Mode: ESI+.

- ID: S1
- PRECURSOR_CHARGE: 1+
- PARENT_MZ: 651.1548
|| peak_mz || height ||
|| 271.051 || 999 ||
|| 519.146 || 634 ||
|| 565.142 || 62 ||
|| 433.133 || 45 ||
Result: The ion is C29H31O17+. A better scan would help confirm this. Some main peaks are unassigned, so the spectrum may be mixed. Eluted at 3363 s. Energy setting: 35.

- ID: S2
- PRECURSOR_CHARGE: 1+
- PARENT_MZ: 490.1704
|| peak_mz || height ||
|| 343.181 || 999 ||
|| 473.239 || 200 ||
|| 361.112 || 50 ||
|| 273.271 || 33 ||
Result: Tentative formulas, best first: C16H34N3O10P2+ (54% of fragment height). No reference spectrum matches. Eluted at 3363 s. Energy setting: 35.

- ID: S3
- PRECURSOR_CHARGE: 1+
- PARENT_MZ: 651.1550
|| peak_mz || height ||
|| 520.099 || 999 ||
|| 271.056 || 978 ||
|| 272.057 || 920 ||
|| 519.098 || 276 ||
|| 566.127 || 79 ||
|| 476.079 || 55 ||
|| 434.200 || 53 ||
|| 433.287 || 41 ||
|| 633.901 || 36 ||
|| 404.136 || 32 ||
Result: The ion is C29H31O17+. A better scan would help confirm this. Eluted at 3366 s. Energy setting: 35.

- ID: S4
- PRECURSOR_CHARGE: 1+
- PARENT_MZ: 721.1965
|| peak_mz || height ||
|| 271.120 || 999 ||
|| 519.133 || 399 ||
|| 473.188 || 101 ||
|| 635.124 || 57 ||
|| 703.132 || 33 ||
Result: Tentative formulas, best first: C27H38N4O17P+ (83% of fragment height). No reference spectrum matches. Eluted at 3375 s. Energy setting: 35.

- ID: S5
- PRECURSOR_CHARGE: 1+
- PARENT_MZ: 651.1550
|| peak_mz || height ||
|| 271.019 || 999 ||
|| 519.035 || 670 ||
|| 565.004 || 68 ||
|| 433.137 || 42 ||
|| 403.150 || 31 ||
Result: Tentative formulas, best first: C37H26F3N2O4S+ (87% of fragment height). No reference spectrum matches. Eluted at 3433 s. Energy setting: 35.

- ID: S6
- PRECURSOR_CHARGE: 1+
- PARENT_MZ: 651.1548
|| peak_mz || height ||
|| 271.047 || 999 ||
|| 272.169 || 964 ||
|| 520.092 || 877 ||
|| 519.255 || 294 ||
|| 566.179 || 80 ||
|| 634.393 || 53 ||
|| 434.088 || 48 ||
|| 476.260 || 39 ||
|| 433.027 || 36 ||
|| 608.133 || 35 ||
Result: The ion is C29H31O17+. A better scan would help confirm this. Some main peaks are unassigned, so the spectrum may be mixed. Eluted at 3456 s. Energy setting: 35.

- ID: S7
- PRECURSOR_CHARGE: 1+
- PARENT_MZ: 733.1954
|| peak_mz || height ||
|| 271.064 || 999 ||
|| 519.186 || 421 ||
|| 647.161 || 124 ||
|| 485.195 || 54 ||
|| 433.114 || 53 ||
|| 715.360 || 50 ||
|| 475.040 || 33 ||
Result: Tentative formulas, best first: C38H39O11P2+ (88% of fragment height). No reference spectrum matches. Eluted at 3465 s. Energy setting: 35.

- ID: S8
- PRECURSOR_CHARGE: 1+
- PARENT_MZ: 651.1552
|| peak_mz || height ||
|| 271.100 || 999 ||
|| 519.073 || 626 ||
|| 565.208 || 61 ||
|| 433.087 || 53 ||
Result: Tentative formulas, best first: C21H37N2O17P2+ (92% of fragment height). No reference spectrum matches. Eluted at 3467 s. Energy setting: 35.

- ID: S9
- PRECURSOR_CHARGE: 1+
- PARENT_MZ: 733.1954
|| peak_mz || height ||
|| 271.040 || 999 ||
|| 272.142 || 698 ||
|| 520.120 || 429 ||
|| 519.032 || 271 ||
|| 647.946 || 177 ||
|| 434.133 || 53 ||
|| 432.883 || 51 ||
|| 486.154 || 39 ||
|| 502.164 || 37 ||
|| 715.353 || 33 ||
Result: Ion formula probably C32H38NaO18+. (p = 0.57). Eluted at 3476 s. Energy setting: 35.
Assigned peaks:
- 272.142 C17H20O3+•

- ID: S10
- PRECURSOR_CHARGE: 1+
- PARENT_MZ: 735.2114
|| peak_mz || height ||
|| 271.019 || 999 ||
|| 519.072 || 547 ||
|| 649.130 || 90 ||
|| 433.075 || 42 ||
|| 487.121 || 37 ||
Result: Tentative formulas, best first: C28H40N4O17P+ (92% of fragment height). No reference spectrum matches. Eluted at 3507 s. Energy setting: 35.

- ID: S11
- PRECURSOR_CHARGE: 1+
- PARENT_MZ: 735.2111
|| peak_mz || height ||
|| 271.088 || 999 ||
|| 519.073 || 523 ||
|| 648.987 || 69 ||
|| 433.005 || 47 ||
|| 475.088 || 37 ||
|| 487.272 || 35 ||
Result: Tentative formulas, best first: C28H40N4O17P+ (85% of fragment height). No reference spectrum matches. Eluted at 3509 s. Energy setting: 35.

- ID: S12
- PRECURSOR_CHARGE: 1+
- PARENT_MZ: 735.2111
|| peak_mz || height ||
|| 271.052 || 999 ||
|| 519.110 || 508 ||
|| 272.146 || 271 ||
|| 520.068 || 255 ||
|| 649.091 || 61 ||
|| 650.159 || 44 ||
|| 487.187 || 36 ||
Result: Tentative formulas, best first: C28H40N4O17P+ (89% of fragment height). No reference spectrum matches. Eluted at 3509 s. Energy setting: 35.

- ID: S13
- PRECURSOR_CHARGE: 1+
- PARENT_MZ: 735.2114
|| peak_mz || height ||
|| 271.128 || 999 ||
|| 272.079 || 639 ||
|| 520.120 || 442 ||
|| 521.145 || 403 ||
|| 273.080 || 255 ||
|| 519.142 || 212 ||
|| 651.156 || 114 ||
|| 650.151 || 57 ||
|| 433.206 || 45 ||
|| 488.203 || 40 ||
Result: Tentative formulas, best first: C28H40N4O17P+ (91% of fragment height). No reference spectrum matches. Eluted at 3512 s. Energy setting: 35.

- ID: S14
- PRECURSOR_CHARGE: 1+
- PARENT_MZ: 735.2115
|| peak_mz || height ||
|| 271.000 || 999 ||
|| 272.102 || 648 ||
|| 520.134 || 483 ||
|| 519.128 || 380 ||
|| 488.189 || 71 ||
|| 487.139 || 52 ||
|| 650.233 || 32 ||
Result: Tentative formulas, best first: C45H32N2NaO7+ (92% of fragment height). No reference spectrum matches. Eluted at 3556 s. Energy setting: 35.

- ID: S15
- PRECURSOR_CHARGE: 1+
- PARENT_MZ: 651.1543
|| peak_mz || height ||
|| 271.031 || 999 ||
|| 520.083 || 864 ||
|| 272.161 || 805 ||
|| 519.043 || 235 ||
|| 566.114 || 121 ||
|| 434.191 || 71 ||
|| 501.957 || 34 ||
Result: The ion is C29H31O17+. A better scan would help confirm this. Eluted at 3562 s. Energy setting: 35.

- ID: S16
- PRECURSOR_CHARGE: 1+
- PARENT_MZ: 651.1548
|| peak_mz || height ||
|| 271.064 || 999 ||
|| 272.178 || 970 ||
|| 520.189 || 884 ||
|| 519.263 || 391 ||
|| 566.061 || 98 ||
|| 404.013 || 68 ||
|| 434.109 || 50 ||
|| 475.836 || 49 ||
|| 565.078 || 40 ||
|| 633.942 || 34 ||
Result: The ion is C29H31O17+. A better scan would help confirm this. Eluted at 3564 s. Energy setting: 35.

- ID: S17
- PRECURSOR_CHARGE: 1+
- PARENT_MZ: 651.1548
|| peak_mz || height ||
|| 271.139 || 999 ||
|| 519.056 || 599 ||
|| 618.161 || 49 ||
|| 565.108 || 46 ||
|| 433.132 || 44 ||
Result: The ion is C29H31O17+. A better scan would help confirm this. Eluted at 3568 s. Energy setting: 35.

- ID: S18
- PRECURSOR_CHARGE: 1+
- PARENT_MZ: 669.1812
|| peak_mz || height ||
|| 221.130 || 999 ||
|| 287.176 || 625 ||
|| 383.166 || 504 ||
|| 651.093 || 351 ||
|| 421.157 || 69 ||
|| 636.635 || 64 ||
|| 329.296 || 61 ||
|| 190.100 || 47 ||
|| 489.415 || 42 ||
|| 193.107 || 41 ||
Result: Tentative formulas, best first: C25H39N2O15P2+ (72% of fragment height). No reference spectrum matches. Eluted at 3595 s. Energy setting: 35.

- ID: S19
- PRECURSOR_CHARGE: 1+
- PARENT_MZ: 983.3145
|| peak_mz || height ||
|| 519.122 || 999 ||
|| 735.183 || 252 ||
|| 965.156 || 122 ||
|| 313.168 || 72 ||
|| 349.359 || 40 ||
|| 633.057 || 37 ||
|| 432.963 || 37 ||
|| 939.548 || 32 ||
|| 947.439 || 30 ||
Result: Ion formula probably C46H56NaO22+. (p = 0.57). Eluted at 3615 s. Energy setting: 35.

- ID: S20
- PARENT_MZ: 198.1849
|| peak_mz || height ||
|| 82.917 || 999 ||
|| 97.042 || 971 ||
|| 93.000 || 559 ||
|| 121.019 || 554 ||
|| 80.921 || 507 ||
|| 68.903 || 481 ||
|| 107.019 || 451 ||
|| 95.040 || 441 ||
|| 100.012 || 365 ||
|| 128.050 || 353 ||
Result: Ion formula probably C12H24NO+. Some main peaks are unassigned, so the spectrum may be mixed. Eluted at 3653 s. Energy setting: 35.

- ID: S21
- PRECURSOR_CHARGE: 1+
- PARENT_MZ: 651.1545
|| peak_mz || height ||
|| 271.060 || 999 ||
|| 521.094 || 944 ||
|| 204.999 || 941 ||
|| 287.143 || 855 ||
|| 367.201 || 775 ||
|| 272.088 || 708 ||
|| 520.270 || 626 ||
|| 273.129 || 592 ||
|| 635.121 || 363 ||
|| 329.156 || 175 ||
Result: The ion is C29H31O17+. A better scan would help confirm this. (p = 0.98). Eluted at 3660 s. Energy setting: 35.
Assigned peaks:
- 521.094 C23H21O14+
- 287.143 C21H19O+
- 271.060 C15H11O5+
- 204.999 C6H5O8+

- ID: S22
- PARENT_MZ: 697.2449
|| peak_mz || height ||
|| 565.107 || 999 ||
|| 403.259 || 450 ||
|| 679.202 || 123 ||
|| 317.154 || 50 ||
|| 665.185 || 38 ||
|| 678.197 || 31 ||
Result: Tentative formulas, best first: C31H41N2O16+ (62% of fragment height); C32H45N2O11S2+ (68% of fragment height). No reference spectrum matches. Eluted at 3661 s. Energy setting: 35.

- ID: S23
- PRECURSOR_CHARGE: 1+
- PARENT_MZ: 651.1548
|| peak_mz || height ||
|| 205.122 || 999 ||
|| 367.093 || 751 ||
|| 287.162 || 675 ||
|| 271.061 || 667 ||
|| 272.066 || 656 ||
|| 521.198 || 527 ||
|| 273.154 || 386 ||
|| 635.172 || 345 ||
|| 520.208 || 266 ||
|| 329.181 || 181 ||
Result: The ion is C29H31O17+. A better scan would help confirm this. Eluted at 3663 s. Energy setting: 35.

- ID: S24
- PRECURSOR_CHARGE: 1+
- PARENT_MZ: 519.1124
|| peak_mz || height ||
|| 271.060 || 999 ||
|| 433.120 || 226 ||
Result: Tentatively O=C(O)CC(=O)OCC1OC(Oc2cc(O)c3c(=O)cc(-c4ccc(O)cc4)oc3c2)C(O)C(O)C1O or a related isomer (C24H22O13, [M+H]+). (p = 0.62). Eluted at 3675 s. Energy setting: 35.
Assigned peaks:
- 271.060 C15H11O5+
Structure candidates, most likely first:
- O=C(O)CC(=O)OCC1OC(Oc2cc(O)c3c(=O)cc(-c4ccc(O)cc4)oc3c2)C(O)C(O)C1O as [M+H]+ 28%
- Malonylgenistin, O=C(O)CC(=O)OCC1OC(Oc2cc(O)c3c(=O)c(-c4ccc(O)cc4)coc3c2)C(O)C(O)C1O as [M+H]+ 12%
- Pelargonidin 3-O-(6-O-malonyl-glucoside), O=C(O)CC(=O)OCC1OC(Oc2cc3c(O)cc(O)cc3[o+]c2-c2ccc(O)cc2)C(O)C(O)C1O as [M]+ 5%
- something else 55%

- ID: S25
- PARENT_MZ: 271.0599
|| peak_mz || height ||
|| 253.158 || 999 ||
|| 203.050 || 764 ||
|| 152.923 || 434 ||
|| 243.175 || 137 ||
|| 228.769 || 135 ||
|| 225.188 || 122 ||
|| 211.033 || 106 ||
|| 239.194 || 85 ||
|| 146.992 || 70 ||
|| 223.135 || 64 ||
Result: Ion formula probably C15H11O5+. A better scan would help confirm this. Eluted at 3680 s. Energy setting: 35.

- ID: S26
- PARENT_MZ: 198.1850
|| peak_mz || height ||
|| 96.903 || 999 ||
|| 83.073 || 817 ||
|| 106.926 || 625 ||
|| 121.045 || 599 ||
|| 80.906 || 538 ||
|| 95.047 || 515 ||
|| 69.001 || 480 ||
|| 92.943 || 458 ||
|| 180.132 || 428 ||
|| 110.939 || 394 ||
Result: Ion formula probably C12H24NO+. Some main peaks are unassigned, so the spectrum may be mixed. Eluted at 3687 s. Energy setting: 35.

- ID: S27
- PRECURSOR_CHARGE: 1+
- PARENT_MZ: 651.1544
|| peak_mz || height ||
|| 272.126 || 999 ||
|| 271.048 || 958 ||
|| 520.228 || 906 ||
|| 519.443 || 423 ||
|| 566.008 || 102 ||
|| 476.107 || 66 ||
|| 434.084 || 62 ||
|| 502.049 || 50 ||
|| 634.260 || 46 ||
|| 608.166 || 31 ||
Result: The ion is C29H31O17+. A better scan would help confirm this. Some main peaks are unassigned, so the spectrum may be mixed. Eluted at 3697 s. Energy setting: 35.

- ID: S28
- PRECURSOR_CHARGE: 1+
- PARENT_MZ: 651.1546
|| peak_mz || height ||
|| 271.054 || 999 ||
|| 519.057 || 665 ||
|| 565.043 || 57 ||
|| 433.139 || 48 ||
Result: The ion is C29H31O17+. A better scan would help confirm this. (p = 0.98). Eluted at 3699 s. Energy setting: 35.
Assigned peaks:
- 519.057 C26H15O12+

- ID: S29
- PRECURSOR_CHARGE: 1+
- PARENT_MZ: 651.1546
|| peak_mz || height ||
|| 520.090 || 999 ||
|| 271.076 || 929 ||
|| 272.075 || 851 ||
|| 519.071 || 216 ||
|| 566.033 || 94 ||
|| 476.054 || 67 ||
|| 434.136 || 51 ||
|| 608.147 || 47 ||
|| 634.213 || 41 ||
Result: The ion is C29H31O17+. A better scan would help confirm this. Eluted at 3700 s. Energy setting: 35.

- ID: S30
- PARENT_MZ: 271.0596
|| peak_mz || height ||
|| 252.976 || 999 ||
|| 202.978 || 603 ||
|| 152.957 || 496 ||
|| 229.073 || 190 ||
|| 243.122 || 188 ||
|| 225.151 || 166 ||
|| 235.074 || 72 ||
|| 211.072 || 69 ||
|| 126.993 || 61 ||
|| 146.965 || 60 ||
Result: Ion formula probably C15H11O5+. Possibly formed in the source. Some main peaks are unassigned, so the spectrum may be mixed. Eluted at 3714 s. Energy setting: 35.

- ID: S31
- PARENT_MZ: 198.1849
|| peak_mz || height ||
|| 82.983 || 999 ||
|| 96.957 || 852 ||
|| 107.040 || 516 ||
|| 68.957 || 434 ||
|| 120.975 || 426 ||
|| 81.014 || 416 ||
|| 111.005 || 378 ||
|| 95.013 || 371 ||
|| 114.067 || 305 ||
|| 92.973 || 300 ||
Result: Ion formula probably C12H24NO+. Some main peaks are unassigned, so the spectrum may be mixed. Eluted at 3726 s. Energy setting: 35.

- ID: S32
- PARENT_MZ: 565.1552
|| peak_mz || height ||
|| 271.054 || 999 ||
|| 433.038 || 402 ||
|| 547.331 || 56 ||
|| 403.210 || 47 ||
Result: Ion formula probably C26H29O14+. (p = 0.63). Eluted at 3761 s. Energy setting: 35.
Assigned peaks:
- 433.038 C19H13O12+
Structure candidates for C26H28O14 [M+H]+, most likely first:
- Apiin, O=c1cc(-c2ccc(O)cc2)oc2cc(OC3OC(CO)C(O)C(O)C3OC3OCC(O)(CO)C3O)cc(O)c12 13%
- something else 87%

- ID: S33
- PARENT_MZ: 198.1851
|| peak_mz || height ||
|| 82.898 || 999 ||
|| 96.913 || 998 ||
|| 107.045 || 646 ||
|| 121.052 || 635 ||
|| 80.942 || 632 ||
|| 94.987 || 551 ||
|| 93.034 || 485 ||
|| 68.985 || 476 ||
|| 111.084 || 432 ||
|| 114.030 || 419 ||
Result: Ion formula probably C12H24NO+. Some main peaks are unassigned, so the spectrum may be mixed. Eluted at 3768 s. Energy setting: 35.

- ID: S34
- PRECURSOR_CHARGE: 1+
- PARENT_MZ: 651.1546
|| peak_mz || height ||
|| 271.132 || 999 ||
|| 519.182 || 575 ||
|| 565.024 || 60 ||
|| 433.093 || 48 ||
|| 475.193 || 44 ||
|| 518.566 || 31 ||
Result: Tentative formulas, best first: C23H32N4O16P+ (82% of fragment height). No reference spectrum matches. Eluted at 3769 s. Energy setting: 35.

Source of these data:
Listed for the study as a whole: Petroselinum crispum, blank sample
MS platform: LTQ-FT (Thermo Fisher Scientific)
This injection: organism: Petroselinum crispum; tissue: shoot; treatment: greenhouse grown, 15N labeled; cultivar: Paramount
Project: LC-MS analysis of parsley
